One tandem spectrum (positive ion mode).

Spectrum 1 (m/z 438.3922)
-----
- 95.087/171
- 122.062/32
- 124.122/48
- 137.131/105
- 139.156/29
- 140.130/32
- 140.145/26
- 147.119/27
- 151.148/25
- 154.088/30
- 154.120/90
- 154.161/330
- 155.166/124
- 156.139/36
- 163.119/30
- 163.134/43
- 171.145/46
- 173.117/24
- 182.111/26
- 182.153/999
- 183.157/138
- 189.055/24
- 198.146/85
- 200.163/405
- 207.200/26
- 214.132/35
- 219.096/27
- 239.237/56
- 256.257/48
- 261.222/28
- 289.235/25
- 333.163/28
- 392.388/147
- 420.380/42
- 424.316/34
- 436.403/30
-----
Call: Tentative composition C27H52NO3+. Estimated probability 0.81. RT 7.9 min.
Assigned peaks: 95.087: C7H11+; 154.161: C10H20N+; 163.134: C8H19O3+; 182.153: C11H20NO+; 200.163: C11H22NO2+; 239.237: C16H31O+; 392.388: C26H50NO+

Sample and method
Sample origin: Bacillus subtilis
Acquired on: maXis
Study design: Bacillus subtilis EA-CB0015 morphotype strains (ML, S, T, and the combined MLDT) were compared with the wild type. Intracellular and extracellular methanol-water extracts were profiled by LC-MS/MS to see how metabolite profiles differ between morphotypes.
Strain: EA-CB0015
Material: fengycin
Run type: standard
Data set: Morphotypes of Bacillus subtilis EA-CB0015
Tags: Bacillus subtilis, Morphotype B. subtilis
